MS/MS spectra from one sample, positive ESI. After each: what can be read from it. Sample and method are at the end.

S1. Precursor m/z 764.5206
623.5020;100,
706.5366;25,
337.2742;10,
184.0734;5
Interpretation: Composition C43H75NO8P+; not identified further. tR 368 s.

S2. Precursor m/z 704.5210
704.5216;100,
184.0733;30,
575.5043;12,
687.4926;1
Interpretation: Likely formula C38H74NO8P ([M+H]+, ion C38H75NO8P+). (p = 0.89). tR 347 s.
Fragment ions: 184.0733 C5H15NO4P+ | 575.5043 C37H67O4+ | 704.5216 precursor

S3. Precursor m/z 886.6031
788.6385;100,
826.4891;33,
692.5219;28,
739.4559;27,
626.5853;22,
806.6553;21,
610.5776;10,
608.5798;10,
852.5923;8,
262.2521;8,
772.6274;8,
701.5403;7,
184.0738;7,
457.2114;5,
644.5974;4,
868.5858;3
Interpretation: Likely the lipid SHexCer 40:1;O2 (C46H89NO11S, [M+Na]+). A better scan would help confirm this. (p = 0.72). tR 355 s.
Fragment ions: 457.2114 C19H37O10S+ | 608.5798 C39H78NOS+ | 610.5776 C38H76NO4+ | 626.5853 C40H77NNaO2+ | 788.6385 C46H87NNaO7+ loss of H2O4S

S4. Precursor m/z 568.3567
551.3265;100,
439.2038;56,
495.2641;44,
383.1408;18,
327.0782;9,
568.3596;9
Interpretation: Likely formula C34H47O4P ([M+NH4]+, ion C34H51NO4P+). (p = 0.90). tR 344 s.
Fragment ions: 327.0782 C18H16O4P+ | 383.1408 C22H24O4P+ | 439.2038 C26H32O4P+ | 495.2641 C30H40O4P+ loss of C4H11N | 551.3265 C34H48O4P+ loss of NH3 | 568.3596 precursor
Possible structures for C34H47O4P [M+NH4]+ (probability): bis(2,4-ditert-butylphenyl) phenyl phosphate, CC(C)(C)c1ccc(OP(=O)(Oc2ccccc2)Oc2ccc(C(C)(C)C)cc2C(C)(C)C)c(C(C)(C)C)c1, p=22% | CC(C)(C)c1ccc(OP(=O)(Oc2ccc(C(C)(C)C)cc2)Oc2ccc(C(C)(C)C)cc2C(C)(C)C)cc1 (in silico), p=12% | something else, p=66%

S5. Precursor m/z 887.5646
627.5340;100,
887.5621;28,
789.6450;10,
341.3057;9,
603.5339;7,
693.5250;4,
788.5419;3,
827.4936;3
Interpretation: A weak lead: PI 38:4, C47H83O13P, [M+H]+. (p = 0.64). tR 353 s.
Fragment ions: 341.3057 C21H41O3+ | 603.5339 C39H71O4+ | 627.5340 C41H71O4+ | 693.5250 C41H74O6P+ | 887.5621 precursor

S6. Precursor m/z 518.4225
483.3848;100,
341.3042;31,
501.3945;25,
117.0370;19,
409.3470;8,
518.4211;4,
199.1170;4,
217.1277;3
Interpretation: Tentative formulas, best first: C32H56NO4+ (score 0.44, explains 73%). tR 350 s.

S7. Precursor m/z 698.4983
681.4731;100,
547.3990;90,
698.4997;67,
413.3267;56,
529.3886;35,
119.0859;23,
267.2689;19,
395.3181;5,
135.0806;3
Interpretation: Ion formula probably C42H68NO7+. (p = 0.64). tR 354 s.
Fragment ions: 119.0859 C9H11+ | 267.2689 C18H35O+ | 395.3181 C24H43O4+ | 413.3267 C24H45O5+ | 529.3886 C33H53O5+ | 547.3990 C33H55O6+ | 681.4731 C42H65O7+ loss of NH3 | 698.4997 precursor
Possible structures for C42H64O7 [M+NH4]+ (probability): CCCCCCCCCCCCCCCCCC(=O)OCC(O)C1OC(c2ccc(C)c(C)c2)OC2COC(c3ccc(C)c(C)c3)OC21, p=23% | something else, p=77%

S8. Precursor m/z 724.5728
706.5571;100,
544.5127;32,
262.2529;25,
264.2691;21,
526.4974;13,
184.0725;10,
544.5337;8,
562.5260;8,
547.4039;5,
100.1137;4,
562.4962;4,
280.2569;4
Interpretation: Composition C42H78NO8+; not identified further. (p = 0.93). tR 354 s.
Fragment ions: 184.0725 C9H12O4+• | 262.2529 C18H32N+ | 264.2691 C18H34N+ | 526.4974 C36H64NO+ | 544.5127 C36H66NO2+ | 544.5337 C33H70NO4+

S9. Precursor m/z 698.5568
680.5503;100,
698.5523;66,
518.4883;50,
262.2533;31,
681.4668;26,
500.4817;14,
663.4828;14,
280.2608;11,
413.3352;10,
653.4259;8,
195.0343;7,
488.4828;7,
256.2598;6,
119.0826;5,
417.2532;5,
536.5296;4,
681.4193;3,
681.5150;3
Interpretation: Mass differences fit H2O to 680.5503. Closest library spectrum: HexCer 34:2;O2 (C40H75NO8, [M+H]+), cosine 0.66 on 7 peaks; too weak to name it. tR 345 s.

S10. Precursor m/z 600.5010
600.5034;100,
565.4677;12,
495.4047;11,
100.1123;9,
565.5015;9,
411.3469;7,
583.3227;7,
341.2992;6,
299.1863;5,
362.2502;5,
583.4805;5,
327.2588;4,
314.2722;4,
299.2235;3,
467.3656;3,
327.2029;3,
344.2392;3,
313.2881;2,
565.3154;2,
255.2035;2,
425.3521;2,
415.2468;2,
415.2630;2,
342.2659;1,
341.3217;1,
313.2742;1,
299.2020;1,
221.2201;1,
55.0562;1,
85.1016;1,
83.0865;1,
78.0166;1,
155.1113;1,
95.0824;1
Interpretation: Mass differences fit H2O + NH3 to 565.4677. Small ions: 100.1123 C6H14N+, 85.1016 C6H13+, 83.0865 C6H11+. tR 350 s.

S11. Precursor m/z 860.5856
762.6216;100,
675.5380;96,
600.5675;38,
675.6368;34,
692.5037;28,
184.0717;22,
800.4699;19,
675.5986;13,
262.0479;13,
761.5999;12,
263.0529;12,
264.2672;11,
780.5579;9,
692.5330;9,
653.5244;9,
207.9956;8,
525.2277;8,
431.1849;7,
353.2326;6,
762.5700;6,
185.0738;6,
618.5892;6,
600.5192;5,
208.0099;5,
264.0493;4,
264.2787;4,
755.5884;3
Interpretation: Ion formula probably C46H86NO11S+. A better scan would help confirm this. (p = 0.67). tR 351 s.
Fragment ions: 208.0099 C5H6NO8+ | 262.0479 C13H10O6+• | 263.0529 C17H11OS+ | 675.5986 C40H83O5S+ | 692.5037 C41H72O6S+• | 761.5999 C43H85O8S+ loss of C3HNO3

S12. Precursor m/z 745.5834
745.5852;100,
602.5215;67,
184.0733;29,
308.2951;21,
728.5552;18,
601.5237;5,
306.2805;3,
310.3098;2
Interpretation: A weak lead: SM 36:2;O3, C41H82N2O7P, [M]+. (p = 0.62). tR 355 s.
Fragment ions: 184.0733 C5H15NO4P+ | 306.2805 C20H36NO+ | 308.2951 C20H38NO+ | 745.5852 precursor

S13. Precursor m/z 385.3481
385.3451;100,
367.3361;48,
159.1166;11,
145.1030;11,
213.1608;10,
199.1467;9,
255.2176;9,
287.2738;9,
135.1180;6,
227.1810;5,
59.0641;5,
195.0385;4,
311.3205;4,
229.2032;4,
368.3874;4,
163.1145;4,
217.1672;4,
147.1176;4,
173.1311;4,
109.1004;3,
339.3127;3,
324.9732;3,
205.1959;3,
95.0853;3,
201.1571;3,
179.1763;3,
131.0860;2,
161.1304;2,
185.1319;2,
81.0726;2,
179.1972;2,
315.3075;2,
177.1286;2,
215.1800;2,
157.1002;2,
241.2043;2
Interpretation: Ion formula probably C27H45O+. (p = 0.88). tR 344 s.
Fragment ions: 95.0853 C7H11+ | 109.1004 C8H13+ | 131.0860 C10H11+ | 135.1180 C10H15+ | 147.1176 C11H15+ | 159.1166 C12H15+ | 177.1286 C12H17O+ | 185.1319 C14H17+ | 205.1959 C15H25+ | 215.1800 C16H23+ | 227.1810 C17H23+ | 287.2738 C21H35+ loss of C6H10O | 367.3361 C27H43+ loss of H2O | 385.3451 precursor
Possible structures (probability): Vitamin D3, C=C1CCC(O)CC1=CC=C1CCCC2(C)C1CCC2C(C)CCCC(C)C as [M+H]+, p=7% | CC(C)CCCC(C)C1CCC2C3CC4OC45CC(O)CCC5(C)C3CCC12C as [M+H-H2O]+, p=5% | Previtamin D3, CC1=C(C=CC2=CCCC3(C)C2CCC3C(C)CCCC(C)C)CC(O)CC1 as [M+H]+, p=5% | something else, p=83%

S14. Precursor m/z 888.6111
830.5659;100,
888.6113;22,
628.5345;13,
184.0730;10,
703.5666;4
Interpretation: Ion formula probably C46H89NNaO11S+. What was isolated is the M+2 isotope of that ion. tR 356 s.

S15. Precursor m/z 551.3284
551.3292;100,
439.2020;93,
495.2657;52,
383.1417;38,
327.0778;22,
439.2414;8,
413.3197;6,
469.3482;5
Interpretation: [M+H]+ of C34H47O4P; best candidate, uncertain: bis(2,4-ditert-butylphenyl) phenyl phosphate, CC(C)(C)c1ccc(OP(=O)(Oc2ccccc2)Oc2ccc(C(C)(C)C)cc2C(C)(C)C)c(C(C)(C)C)c1. (p = 0.55). tR 344 s.
Fragment ions: 327.0778 C18H16O4P+ | 383.1417 C22H24O4P+ | 439.2020 C26H32O4P+ | 439.2414 C27H36O3P+ | 469.3482 C34H45O+ loss of H3O3P | 495.2657 C30H40O4P+ loss of C4H8 | 551.3292 precursor
Possible structures for C34H47O4P [M+H]+ (probability): bis(2,4-ditert-butylphenyl) phenyl phosphate, CC(C)(C)c1ccc(OP(=O)(Oc2ccccc2)Oc2ccc(C(C)(C)C)cc2C(C)(C)C)c(C(C)(C)C)c1, p=55% | something else, p=45%

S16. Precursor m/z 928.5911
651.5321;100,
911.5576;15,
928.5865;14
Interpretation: A weak lead: PI 40:6, C49H83O13P, [M+NH4]+. (p = 0.58). tR 346 s.

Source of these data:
Organism or sample type: Mus musculus
Study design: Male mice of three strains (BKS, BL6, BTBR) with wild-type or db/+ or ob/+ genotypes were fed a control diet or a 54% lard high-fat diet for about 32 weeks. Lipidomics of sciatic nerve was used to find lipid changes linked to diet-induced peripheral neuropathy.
Treatment: high-fat diet (54% kcal lard)
Time: 36 weeks of age
Material: sciatic nerve
Strain: BL6 (C57BL/6J)
Method: QTOF positive mode
Genotype: db/+ heterozygote
Project: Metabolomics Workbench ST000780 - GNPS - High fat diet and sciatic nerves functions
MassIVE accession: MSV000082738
